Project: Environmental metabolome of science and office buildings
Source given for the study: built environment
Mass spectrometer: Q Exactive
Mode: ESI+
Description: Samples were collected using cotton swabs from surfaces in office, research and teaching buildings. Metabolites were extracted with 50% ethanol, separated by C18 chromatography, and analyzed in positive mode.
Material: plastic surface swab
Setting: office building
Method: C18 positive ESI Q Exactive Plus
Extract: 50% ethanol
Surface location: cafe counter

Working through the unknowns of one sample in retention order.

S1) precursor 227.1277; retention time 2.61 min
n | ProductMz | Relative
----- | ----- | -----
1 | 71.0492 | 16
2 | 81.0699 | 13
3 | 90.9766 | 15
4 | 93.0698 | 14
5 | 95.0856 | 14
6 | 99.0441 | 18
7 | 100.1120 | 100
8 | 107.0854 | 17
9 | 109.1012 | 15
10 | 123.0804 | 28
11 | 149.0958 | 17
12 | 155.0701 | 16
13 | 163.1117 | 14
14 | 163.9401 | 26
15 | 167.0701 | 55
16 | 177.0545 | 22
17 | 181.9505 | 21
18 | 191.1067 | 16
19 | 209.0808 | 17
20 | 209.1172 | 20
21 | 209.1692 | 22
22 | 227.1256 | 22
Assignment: Mass differences fit H2O to 209.1172, 2 H2O to 191.1067, CH2O2 + H2O to 163.1117, C5H8O4 to 95.0856. C12H19O4+; most likely C12H18O4 as [M+H]+. No structure assigned. This scan alone may not settle the call. (p = 0.75)

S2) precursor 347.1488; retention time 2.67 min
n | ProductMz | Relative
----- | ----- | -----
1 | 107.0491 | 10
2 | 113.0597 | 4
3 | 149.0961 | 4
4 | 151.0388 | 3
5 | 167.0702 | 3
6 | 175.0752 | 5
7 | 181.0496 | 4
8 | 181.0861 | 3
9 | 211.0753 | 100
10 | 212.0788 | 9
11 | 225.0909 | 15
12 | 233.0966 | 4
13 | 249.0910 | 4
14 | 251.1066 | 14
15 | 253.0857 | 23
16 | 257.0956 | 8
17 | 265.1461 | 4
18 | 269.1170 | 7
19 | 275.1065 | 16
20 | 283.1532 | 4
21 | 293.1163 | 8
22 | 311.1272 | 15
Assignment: Mass differences fit 2 H2O to 311.1272. Tentatively Oc1ccc2cc1-c1cc(ccc1O)CC(O)C(O)CC(O)C(O)C2 or a related isomer (C19H22O6, [M+H]+). (p = 0.51).
Candidates for C19H22O6 [M+H]+, with the chance of each: Oc1ccc2cc1-c1cc(ccc1O)CC(O)C(O)CC(O)C(O)C2, p=0.35; Oc1ccc2cc1-c1cc(ccc1O)CC(O)C(O)C(O)CC(O)C2, p=0.08; not listed, p=0.57

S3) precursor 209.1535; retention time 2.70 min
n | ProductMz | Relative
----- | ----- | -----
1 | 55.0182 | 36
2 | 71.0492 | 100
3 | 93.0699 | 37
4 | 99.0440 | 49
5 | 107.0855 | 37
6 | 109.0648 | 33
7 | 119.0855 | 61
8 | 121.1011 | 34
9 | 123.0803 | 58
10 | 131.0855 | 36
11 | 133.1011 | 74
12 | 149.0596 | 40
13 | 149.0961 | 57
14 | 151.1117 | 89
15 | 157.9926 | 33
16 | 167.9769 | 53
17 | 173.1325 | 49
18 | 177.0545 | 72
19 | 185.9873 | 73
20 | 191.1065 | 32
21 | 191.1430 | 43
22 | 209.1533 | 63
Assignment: Mass differences fit H2O to 191.1430, 2 H2O to 173.1325. C13H21O2+; most likely C13H20O2 as [M+H]+. No structure assigned. (p = 0.89)

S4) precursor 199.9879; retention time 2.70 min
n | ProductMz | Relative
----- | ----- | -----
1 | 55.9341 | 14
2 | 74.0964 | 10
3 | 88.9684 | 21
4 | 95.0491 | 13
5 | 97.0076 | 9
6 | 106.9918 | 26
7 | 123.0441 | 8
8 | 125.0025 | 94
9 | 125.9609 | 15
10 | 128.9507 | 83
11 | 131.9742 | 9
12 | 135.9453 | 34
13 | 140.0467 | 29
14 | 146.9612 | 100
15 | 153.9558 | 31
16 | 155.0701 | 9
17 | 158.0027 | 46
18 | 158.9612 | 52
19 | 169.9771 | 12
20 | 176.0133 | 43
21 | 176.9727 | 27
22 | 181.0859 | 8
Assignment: Reads as iron adduct ion (FeC5H8N2O3+). (p = 0.95)

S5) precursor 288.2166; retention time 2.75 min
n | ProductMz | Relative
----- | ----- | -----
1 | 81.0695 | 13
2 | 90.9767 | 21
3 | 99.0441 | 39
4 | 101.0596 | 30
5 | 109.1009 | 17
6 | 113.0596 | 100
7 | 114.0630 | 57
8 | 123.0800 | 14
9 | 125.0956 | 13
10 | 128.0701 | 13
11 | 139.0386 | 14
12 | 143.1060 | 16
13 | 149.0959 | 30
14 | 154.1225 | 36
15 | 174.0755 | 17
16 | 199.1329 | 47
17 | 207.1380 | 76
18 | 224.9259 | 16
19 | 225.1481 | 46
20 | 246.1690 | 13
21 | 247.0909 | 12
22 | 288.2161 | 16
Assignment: Mass differences fit C3H6 to 246.1690. Tentative composition C15H30NO4+. (p = 0.83)

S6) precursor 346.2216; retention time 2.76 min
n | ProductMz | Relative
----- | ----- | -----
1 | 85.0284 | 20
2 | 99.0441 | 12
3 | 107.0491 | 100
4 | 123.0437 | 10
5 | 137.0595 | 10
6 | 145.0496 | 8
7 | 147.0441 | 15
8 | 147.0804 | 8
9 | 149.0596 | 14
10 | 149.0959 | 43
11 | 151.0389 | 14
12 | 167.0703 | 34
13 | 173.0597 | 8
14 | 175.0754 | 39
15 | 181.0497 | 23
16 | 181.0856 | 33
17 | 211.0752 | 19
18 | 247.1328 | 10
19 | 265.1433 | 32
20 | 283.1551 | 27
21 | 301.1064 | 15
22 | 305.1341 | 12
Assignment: Fragments with one fitting formula: 149.0959 C10H13O+, 145.0496 C6H9O4+, 123.0437 C7H7O2+, 107.0491 C7H7O+, 99.0441 C5H7O2+, 85.0284 C4H5O2+. Formula candidates: C17H32NO6+ (82% of fragment height).

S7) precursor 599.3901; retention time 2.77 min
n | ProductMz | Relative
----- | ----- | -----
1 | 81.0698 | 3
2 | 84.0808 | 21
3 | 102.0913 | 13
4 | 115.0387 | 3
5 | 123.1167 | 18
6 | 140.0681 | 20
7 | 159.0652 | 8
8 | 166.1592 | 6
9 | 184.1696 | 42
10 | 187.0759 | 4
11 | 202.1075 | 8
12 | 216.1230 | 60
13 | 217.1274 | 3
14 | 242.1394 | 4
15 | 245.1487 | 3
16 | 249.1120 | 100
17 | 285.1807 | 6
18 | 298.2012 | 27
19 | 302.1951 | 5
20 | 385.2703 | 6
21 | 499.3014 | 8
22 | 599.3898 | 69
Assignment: Tentative composition C31H55N2O9+. (p = 0.59)

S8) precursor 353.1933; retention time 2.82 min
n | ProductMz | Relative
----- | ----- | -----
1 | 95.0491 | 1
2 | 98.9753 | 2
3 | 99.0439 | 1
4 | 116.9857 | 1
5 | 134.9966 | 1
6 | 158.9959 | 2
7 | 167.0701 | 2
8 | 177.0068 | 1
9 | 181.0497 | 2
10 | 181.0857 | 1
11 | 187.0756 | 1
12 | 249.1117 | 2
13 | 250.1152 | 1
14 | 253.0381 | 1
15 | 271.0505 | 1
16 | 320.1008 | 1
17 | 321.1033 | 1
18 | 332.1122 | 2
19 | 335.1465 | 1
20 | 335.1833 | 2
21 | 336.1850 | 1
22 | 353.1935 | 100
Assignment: Mass differences fit H2O to 335.1833. Tentative composition C17H30NaO6+.

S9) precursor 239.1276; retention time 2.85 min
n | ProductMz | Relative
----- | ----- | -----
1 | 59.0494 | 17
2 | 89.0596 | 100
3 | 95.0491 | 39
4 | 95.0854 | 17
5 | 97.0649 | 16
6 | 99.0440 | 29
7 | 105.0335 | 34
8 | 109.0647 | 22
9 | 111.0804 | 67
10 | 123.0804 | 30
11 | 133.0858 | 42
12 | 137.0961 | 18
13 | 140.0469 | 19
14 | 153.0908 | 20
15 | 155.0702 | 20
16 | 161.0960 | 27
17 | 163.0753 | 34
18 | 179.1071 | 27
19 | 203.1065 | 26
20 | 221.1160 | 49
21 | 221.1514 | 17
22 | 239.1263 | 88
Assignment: Mass differences fit H2O to 221.1160, 2 H2O to 203.1065, C2H4O2 to 179.1071. C13H19O4+; most likely C13H18O4 as [M+H]+. No structure assigned. This scan alone may not settle the call. (p = 0.90)

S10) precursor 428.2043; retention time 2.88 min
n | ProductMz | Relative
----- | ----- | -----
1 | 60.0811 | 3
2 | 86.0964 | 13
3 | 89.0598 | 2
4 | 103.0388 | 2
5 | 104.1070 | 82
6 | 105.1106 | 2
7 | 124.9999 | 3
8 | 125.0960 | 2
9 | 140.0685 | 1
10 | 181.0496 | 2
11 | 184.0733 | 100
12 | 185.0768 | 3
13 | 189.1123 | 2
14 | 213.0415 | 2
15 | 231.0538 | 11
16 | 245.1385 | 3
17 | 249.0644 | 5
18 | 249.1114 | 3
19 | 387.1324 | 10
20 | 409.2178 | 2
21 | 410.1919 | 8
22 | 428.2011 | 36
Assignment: Likely the lipid LPC 9:1;O2 (C17H34NO9P, [M+H]+). (p = 0.88)

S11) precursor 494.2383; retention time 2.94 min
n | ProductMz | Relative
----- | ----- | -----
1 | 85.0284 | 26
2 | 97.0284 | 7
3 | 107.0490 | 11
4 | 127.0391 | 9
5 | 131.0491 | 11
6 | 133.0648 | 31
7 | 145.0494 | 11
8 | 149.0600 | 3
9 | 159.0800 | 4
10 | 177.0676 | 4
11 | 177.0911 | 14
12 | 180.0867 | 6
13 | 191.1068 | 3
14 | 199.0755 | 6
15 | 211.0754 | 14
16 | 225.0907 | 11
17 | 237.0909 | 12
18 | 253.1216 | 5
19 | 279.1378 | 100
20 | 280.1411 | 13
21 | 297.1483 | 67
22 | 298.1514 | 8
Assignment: C25H36NO9+; most likely C25H32O9 as [M+NH4]+. No structure assigned. Likely class: Lignan glycosides. (p = 0.97).
Candidates for C25H32O9 [M+NH4]+, with the chance of each: OCC1OC(Oc2ccc3cc2Oc2ccc(cc2)CCC(O)CC(O)CC3)C(O)C(O)C1O (in silico), p=0.10; not listed, p=0.90

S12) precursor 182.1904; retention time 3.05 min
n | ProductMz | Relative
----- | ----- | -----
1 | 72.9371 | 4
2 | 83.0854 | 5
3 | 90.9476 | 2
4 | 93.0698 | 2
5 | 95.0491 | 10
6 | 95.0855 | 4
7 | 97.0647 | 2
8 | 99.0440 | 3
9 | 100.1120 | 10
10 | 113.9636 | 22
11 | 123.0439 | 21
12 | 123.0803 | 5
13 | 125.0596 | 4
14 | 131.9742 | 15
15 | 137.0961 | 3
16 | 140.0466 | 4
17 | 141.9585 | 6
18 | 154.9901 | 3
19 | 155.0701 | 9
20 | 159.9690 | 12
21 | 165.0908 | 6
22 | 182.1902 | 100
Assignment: Tentative composition C12H24N+.

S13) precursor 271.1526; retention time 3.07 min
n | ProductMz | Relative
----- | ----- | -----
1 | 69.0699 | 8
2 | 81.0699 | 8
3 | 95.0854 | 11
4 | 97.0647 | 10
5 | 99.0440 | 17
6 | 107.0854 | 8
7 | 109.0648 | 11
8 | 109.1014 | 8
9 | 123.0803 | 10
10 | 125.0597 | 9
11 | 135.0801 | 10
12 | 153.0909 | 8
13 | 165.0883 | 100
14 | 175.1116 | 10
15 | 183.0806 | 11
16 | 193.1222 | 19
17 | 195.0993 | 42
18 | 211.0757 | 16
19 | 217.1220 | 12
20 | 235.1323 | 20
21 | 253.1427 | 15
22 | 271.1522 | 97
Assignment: Mass differences fit H2O to 253.1427, 2 H2O to 235.1323, 3 H2O to 217.1220. Fragments with one fitting formula: 135.0801 C9H11O+, 125.0597 C7H9O2+, 123.0803 C8H11O+, 109.1014 C8H13+, 109.0648 C7H9O+, 99.0440 C5H7O2+, 97.0647 C6H9O+, 95.0854 C7H11+.

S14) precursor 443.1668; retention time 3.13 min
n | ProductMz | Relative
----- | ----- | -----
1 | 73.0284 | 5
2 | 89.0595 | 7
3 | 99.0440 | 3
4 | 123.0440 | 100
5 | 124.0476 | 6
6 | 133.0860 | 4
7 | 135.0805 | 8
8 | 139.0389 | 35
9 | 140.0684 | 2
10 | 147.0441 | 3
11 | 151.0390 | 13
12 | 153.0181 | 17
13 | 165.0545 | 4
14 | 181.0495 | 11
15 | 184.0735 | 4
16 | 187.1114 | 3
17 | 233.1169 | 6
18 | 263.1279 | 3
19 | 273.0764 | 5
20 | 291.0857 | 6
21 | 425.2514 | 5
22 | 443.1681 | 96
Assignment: Fragments with one fitting formula: 139.0389 C7H7O3+, 135.0805 C9H11O+, 123.0440 C7H7O2+, 89.0595 C4H9O2+, 73.0284 C3H5O2+.

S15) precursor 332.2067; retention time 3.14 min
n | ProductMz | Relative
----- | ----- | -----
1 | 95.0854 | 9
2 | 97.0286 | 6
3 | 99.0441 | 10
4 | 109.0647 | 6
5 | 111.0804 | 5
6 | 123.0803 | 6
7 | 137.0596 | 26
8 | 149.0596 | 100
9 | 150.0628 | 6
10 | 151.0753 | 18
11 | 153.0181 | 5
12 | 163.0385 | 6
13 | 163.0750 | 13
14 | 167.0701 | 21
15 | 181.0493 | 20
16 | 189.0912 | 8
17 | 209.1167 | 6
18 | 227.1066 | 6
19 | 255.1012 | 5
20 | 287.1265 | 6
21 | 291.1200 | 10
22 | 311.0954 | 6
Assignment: Tentative composition C16H30NO6+. (p = 0.57)

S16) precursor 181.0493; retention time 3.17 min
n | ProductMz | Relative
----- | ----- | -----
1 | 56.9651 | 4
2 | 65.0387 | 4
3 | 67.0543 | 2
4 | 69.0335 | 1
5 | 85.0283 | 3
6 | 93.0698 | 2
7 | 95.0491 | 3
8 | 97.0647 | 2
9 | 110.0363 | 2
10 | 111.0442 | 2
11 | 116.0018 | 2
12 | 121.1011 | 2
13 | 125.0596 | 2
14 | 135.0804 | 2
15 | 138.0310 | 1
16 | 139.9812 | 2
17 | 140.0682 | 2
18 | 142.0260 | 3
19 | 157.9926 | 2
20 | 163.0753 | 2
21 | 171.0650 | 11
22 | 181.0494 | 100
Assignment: Mass differences fit C3H2O3 to 95.0491. [M+H-H2O]+ of C9H10O5; best candidate, uncertain: Syringic acid, COc1cc(C(=O)O)cc(OC)c1O. (p = 0.54).
Candidates for C9H10O5 [M+H-H2O]+, with the chance of each: Syringic acid, COc1cc(C(=O)O)cc(OC)c1O, p=0.54; 3-Hydroxy-4,5-dimethoxybenzoic acid, COc1cc(C(=O)O)cc(O)c1OC, p=0.05; not listed, p=0.41

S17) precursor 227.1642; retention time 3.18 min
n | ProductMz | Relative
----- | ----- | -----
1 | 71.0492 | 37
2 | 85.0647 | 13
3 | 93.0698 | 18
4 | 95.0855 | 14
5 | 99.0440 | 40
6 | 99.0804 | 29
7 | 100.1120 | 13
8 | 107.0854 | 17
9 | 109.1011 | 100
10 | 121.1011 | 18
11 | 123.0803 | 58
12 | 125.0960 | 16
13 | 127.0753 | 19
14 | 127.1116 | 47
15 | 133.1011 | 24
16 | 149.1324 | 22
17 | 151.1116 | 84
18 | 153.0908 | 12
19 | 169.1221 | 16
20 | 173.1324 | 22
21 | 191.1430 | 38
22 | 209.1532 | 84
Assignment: Mass differences fit H2O to 209.1532, 2 H2O to 191.1430, 3 H2O to 173.1324. C13H23O3+; most likely C13H22O3 as [M+H]+. No structure assigned. (p = 0.89).
Candidates for C13H22O3 [M+H]+, with the chance of each: 6,6-dimethyl-2,5,10-undecanetrione, CC(=O)CCCC(C)(C)C(=O)CCC(C)=O, p=0.17; not listed, p=0.83

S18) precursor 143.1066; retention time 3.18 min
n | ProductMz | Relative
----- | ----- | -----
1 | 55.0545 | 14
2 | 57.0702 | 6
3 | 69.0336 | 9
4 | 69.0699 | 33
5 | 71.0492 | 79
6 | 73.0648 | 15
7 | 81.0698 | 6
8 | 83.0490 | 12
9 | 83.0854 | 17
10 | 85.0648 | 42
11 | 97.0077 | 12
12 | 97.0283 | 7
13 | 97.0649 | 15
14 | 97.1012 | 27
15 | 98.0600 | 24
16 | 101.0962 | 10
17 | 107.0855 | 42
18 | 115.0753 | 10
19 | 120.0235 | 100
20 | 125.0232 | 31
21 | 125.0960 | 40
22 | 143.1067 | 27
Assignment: Mass differences fit H2O to 125.0960, 2 H2O to 107.0855, CH2O2 to 97.1012, C2H4O2 to 83.0854. Composition C8H15O2+; not identified further. (p = 1.00)

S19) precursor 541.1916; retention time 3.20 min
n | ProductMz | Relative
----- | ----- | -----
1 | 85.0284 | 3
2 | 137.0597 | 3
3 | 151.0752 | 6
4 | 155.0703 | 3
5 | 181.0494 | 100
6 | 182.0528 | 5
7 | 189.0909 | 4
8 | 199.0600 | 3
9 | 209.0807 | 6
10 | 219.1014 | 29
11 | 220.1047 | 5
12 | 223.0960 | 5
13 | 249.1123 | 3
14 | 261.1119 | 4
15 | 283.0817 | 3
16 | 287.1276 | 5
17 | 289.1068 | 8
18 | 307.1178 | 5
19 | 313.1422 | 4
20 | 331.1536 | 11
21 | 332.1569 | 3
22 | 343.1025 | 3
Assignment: C25H33O13+; most likely C25H32O13 as [M+H]+. No structure assigned. This ion alone may not settle the call. (p = 0.83)

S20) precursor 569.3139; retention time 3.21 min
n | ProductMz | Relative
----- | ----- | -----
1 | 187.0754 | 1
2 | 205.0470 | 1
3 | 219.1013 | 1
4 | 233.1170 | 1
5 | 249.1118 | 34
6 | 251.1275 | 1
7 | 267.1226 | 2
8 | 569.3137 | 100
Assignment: Likely dodecaethylene glycol, OCCOCCOCCOCCOCCOCCOCCOCCOCCOCCOCCOCCO (C24H50O13, [M+Na]+). Likely class: Organooxygen compounds. This ion alone may not settle the call. (p = 0.78)

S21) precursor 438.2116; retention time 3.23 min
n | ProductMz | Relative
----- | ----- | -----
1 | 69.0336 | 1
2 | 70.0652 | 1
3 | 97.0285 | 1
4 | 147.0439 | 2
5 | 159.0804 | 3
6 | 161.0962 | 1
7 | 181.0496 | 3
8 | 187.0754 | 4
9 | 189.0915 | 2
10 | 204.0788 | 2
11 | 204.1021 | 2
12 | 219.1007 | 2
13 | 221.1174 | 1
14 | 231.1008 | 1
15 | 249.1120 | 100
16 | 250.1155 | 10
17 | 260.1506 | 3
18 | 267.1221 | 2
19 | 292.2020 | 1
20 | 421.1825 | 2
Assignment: Likely Lyoniresinol, COc1cc(C2c3c(cc(OC)c(O)c3OC)CC(CO)C2CO)cc(OC)c1O (C22H28O8, [M+NH4]+). (p = 0.78).
Candidates for C22H28O8 [M+NH4]+, with the chance of each: Lyoniresinol, COc1cc(C2c3c(cc(OC)c(O)c3OC)CC(CO)C2CO)cc(OC)c1O, p=0.78; COc1cc(C2c3c(cc(OC)c(OC)c3O)CC(CO)C2CO)cc(OC)c1O, p=0.05; not listed, p=0.17

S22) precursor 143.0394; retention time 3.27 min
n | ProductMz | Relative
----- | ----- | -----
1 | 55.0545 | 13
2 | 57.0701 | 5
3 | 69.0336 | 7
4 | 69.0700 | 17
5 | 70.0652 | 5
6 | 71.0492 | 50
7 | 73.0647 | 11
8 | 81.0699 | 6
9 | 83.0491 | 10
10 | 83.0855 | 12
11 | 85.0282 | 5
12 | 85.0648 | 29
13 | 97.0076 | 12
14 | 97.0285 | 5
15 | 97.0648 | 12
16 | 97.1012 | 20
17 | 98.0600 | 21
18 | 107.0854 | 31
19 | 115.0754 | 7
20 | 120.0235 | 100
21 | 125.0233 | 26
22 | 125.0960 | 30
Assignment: Fragments with one fitting formula: 98.0600 C5H8NO+, 97.0648 C6H9O+, 83.0491 C5H7O+, 81.0699 C6H9+, 71.0492 C4H7O+, 69.0700 C5H9+, 69.0336 C4H5O+.
